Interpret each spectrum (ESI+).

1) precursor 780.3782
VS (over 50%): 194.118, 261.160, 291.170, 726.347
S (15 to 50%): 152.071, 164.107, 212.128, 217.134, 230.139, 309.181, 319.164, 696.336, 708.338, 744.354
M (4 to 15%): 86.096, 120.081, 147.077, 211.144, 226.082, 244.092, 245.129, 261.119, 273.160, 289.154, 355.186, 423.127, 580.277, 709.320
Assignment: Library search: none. No formula scored well. Neutral losses: 3 H2O to 726.347. Small ions: 164.107 C10H14NO+, 147.077 C5H11N2O3+, 120.081 C8H10N+, 86.096 C5H12N+. tR 130 s.

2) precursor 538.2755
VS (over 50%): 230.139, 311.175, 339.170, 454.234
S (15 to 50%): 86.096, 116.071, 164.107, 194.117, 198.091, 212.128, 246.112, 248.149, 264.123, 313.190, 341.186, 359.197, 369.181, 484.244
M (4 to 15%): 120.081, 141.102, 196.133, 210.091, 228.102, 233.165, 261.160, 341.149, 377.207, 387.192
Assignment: Ion C26H40N3O9+, likely [M+H]+ of C26H39N3O9; structure open. tR 130 s.
Ranked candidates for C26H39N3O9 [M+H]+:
- CC(C)CC(NCC(=O)C(O)C(O)C(O)CO)C(=O)NC(Cc1ccccc1)C(=O)N1CCCC1C(=O)O (in silico) 0.10
- not listed 0.90
Assigned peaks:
- 484.244: C26H34N3O6+
- 454.234: C25H32N3O5+
- 387.192: C21H27N2O5+
- 377.207: C20H29N2O5+
- 359.197: C20H27N2O4+
- 341.186: C20H25N2O3+
- 341.149: C16H23NO7+•
- 313.190: C19H25N2O2+
- 311.175: C19H23N2O2+
- 264.123: C14H18NO4+
- 261.160: C15H21N2O2+
- 248.149: C11H22NO5+
- 246.112: C14H16NO3+
- 233.165: C14H21N2O+
- 230.139: C11H20NO4+
- 228.102: C14H14NO2+
- 212.128: C11H18NO3+
- 210.091: C14H12NO+
- 198.091: C13H12NO+
- 196.133: C11H18NO2+
- 194.117: C11H16NO2+
- 164.107: C10H14NO+
- 141.102: C7H13N2O+
- 120.081: C8H10N+
- 116.071: C5H10NO2+
- 86.096: C5H12N+

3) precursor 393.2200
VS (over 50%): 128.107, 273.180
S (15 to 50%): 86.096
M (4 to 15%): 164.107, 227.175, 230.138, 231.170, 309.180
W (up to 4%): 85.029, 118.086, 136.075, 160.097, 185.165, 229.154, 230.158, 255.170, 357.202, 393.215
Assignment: Ion C17H33N2O8+, likely [M+H]+ of C17H32N2O8; structure open. tR 130 s.
Assigned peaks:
- 309.180: C16H25N2O4+
- 273.180: C13H25N2O4+
- 231.170: C11H23N2O3+
- 230.138: C11H20NO4+
- 227.175: C12H23N2O2+
- 164.107: C10H14NO+
- 128.107: C7H14NO+
- 86.096: C5H12N+

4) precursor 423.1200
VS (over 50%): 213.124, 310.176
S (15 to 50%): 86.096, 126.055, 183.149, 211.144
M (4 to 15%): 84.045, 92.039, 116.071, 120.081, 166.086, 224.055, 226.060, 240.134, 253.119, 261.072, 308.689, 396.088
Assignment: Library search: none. No formula scored well. Small ions: 126.055 C6H8NO2+, 120.081 C8H10N+, 116.071 C5H10NO2+, 86.096 C5H12N+, 84.045 C4H6NO+. Often a marker: 86.096 (leucine or isoleucine immonium); isomers are possible. tR 131 s.

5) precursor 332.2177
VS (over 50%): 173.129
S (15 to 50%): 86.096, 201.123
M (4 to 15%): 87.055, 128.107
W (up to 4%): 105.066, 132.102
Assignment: [M+H]+ of C15H29N3O5; a weak lead is Ser-Ile-Leu, CCC(C)C(NC(=O)C(N)CO)C(=O)NC(CC(C)C)C(=O)O or something close to it. Likely class: Carboxylic acids and derivatives. tR 132 s.
Ranked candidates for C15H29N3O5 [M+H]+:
- Ser-Ile-Ile, CCC(C)C(NC(=O)C(NC(=O)C(N)CO)C(C)CC)C(=O)O 0.16
- Ser-Ile-Leu, CCC(C)C(NC(=O)C(N)CO)C(=O)NC(CC(C)C)C(=O)O 0.10
- Ser-Leu-Leu, CC(C)CC(NC(=O)C(CC(C)C)NC(=O)C(N)CO)C(=O)O 0.04
- Ser-Leu-Ile, CCC(C)C(NC(=O)C(CC(C)C)NC(=O)C(N)CO)C(=O)O 0.04
- not listed 0.66
Assigned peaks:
- 201.123: C9H17N2O3+
- 173.129: C8H17N2O2+
- 128.107: C7H14NO+
- 87.055: C3H7N2O+
- 86.096: C5H12N+

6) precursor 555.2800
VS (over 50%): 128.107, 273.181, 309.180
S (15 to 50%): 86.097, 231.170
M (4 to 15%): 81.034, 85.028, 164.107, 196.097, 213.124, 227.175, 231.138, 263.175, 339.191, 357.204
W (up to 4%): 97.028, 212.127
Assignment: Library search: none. Formula candidates: C29H39N4O7+, score 0.10. Small ions: 86.097 C5H12N+, 85.028 C4H5O2+. Often a marker: 86.097 (leucine or isoleucine immonium); isomers are possible. tR 132 s.

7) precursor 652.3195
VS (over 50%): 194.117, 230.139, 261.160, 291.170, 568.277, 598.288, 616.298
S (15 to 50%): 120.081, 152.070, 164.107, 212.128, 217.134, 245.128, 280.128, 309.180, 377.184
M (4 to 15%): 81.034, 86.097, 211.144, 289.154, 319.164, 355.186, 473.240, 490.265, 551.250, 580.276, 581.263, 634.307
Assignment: Ion C30H46N5O11+, likely [M+H]+ of C30H45N5O11; structure open. tR 132 s.
Assigned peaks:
- 634.307: C30H44N5O10+
- 616.298: C30H42N5O9+
- 598.288: C30H40N5O8+
- 581.263: C30H37N4O8+
- 355.186: C17H27N2O6+
- 309.180: C16H25N2O4+
- 291.170: C16H23N2O3+
- 289.154: C16H21N2O3+
- 280.128: C13H18N3O4+
- 261.160: C15H21N2O2+
- 245.128: C14H17N2O2+
- 217.134: C13H17N2O+
- 212.128: C11H18NO3+
- 211.144: C11H19N2O2+
- 194.117: C11H16NO2+
- 164.107: C10H14NO+
- 152.070: C8H10NO2+
- 120.081: C8H10N+
- 86.097: C5H12N+
- 81.034: C5H5O+

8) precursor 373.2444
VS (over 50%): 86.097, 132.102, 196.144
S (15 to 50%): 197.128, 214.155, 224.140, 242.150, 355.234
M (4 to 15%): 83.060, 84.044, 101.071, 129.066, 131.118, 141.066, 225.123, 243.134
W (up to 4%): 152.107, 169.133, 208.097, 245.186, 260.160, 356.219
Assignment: [M+H]+ of C17H32N4O5; a weak lead is Gln-Leu-Ile, CCC(C)C(NC(=O)C(CC(C)C)NC(=O)C(N)CCC(N)=O)C(=O)O or something close to it. tR 134 s.
Assigned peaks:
- 355.234: C17H31N4O4+
- 243.134: C11H19N2O4+
- 242.150: C11H20N3O3+
- 225.123: C11H17N2O3+
- 224.140: C11H18N3O2+
- 214.155: C10H20N3O2+
- 197.128: C10H17N2O2+
- 196.144: C10H18N3O+
- 141.066: C6H9N2O2+
- 132.102: C6H14NO2+
- 131.118: C6H15N2O+
- 129.066: C5H9N2O2+
- 101.071: C4H9N2O+
- 86.097: C5H12N+
- 84.044: C4H6NO+
- 83.060: C4H7N2+

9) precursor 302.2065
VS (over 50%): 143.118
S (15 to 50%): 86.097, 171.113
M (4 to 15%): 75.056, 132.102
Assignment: [M+H]+ of C14H27N3O4; a weak lead is Gly-Leu-Ile, CCC(C)C(NC(=O)C(CC(C)C)NC(=O)CN)C(=O)O or something close to it. tR 134 s.
Ranked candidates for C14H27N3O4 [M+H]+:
- Gly-Ile-Ile, CCC(C)C(NC(=O)C(NC(=O)CN)C(C)CC)C(=O)O 0.17
- Gly-Leu-Ile, CCC(C)C(NC(=O)C(CC(C)C)NC(=O)CN)C(=O)O 0.05
- Gly-Ile-Leu, CCC(C)C(NC(=O)CN)C(=O)NC(CC(C)C)C(=O)O 0.04
- not listed 0.74
Assigned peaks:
- 171.113: C8H15N2O2+
- 143.118: C7H15N2O+
- 132.102: C6H14NO2+
- 86.097: C5H12N+
- 75.056: C2H7N2O+

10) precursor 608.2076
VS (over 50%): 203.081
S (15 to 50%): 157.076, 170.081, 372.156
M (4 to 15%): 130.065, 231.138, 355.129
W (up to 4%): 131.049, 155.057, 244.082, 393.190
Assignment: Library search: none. Formula candidates: C27H34N3O13+, score 0.16. Small ions: 157.076 C10H9N2+. tR 135 s.

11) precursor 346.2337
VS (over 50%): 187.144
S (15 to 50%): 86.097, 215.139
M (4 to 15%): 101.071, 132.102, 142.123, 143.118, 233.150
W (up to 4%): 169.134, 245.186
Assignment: [M+H]+ of C16H31N3O5; a weak lead is Thr-Leu-Ile, CCC(C)C(NC(=O)C(CC(C)C)NC(=O)C(N)C(C)O)C(=O)O or something close to it. Likely class: Polypeptides. tR 136 s.
Ranked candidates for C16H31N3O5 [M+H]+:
- Thr-Ile-Ile, CCC(C)C(NC(=O)C(NC(=O)C(N)C(C)O)C(C)CC)C(=O)O 0.13
- Thr-Ile-Leu, CCC(C)C(NC(=O)C(N)C(C)O)C(=O)NC(CC(C)C)C(=O)O 0.07
- Thr-Leu-Ile, CCC(C)C(NC(=O)C(CC(C)C)NC(=O)C(N)C(C)O)C(=O)O 0.05
- not listed 0.75
Assigned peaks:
- 233.150: C10H21N2O4+
- 215.139: C10H19N2O3+
- 187.144: C9H19N2O2+
- 143.118: C7H15N2O+
- 142.123: C8H16NO+
- 132.102: C6H14NO2+
- 101.071: C4H9N2O+
- 86.097: C5H12N+

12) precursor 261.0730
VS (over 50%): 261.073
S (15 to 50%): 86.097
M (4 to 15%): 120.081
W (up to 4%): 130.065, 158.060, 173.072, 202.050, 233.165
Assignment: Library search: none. Formula candidates: C10H17N2O2S2+, score 0.10. Small ions: 86.097 C5H12N+. Often a marker: 86.097 (leucine or isoleucine immonium); isomers are possible. tR 137 s.

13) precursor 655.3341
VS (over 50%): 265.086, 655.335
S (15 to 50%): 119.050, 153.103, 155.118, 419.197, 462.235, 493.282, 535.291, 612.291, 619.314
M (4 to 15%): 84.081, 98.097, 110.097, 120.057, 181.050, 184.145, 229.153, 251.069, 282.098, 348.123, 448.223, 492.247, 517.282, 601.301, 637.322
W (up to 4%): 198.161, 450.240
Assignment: Ion C34H47N4O9+, likely [M+H]+ of C34H46N4O9; structure open. tR 138 s.
Assigned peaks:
- 655.335: precursor
- 637.322: C34H45N4O8+
- 619.314: C34H43N4O7+
- 612.291: C32H42N3O9+
- 601.301: C34H41N4O6+
- 493.282: C28H37N4O4+
- 462.235: C24H34N2O7+•
- 448.223: C26H30N3O4+
- 419.197: C25H27N2O4+
- 348.123: C21H18NO4+
- 282.098: C13H16NO6+
- 265.086: C17H13O3+
- 155.118: C8H15N2O+
- 153.103: C8H13N2O+
- 120.057: C8H8O+•
- 119.050: C8H7O+
- 110.097: C7H12N+
- 98.097: C6H12N+
- 84.081: C5H10N+

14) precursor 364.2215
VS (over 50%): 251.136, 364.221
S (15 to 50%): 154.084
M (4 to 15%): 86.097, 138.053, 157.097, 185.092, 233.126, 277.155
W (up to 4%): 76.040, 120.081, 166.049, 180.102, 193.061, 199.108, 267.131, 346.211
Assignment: [M+Na]+ of C17H31N3O4; a weak lead is diprotin A, CCC(C)C(N)C(=O)N1CCCC1C(=O)NC(C(=O)O)C(C)CC or something close to it. tR 139 s.
Ranked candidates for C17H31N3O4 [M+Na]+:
- diprotin A, CCC(C)C(N)C(=O)N1CCCC1C(=O)NC(C(=O)O)C(C)CC 0.18
- not listed 0.82
Assigned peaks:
- 364.221: precursor
- 277.155: C15H21N2O3+
- 251.136: C11H20N2NaO3+
- 233.126: C11H18N2NaO2+
- 199.108: C9H15N2O3+
- 185.092: C8H13N2O3+
- 180.102: C10H14NO2+
- 157.097: C7H13N2O2+
- 154.084: C6H13NNaO2+
- 138.053: C5H9NNaO2+
- 120.081: C8H10N+
- 86.097: C5H12N+

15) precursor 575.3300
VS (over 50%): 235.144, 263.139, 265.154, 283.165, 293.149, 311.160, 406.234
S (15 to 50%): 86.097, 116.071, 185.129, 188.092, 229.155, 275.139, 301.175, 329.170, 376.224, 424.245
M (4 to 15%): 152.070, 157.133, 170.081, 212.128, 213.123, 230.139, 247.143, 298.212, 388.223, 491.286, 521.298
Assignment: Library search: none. No formula scored well. Neutral losses: 3 H2O to 521.298. Small ions: 116.071 C5H10NO2+, 86.097 C5H12N+. Often a marker: 86.097 (leucine or isoleucine immonium); isomers are possible. tR 140 s.

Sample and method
Species: Zea mays, Bacillus subtilis
MS platform: Q-Exactive
Preparation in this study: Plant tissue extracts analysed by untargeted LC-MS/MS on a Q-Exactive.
Sample: time: time point T4; material: seed
Project: Corn Time Laps II
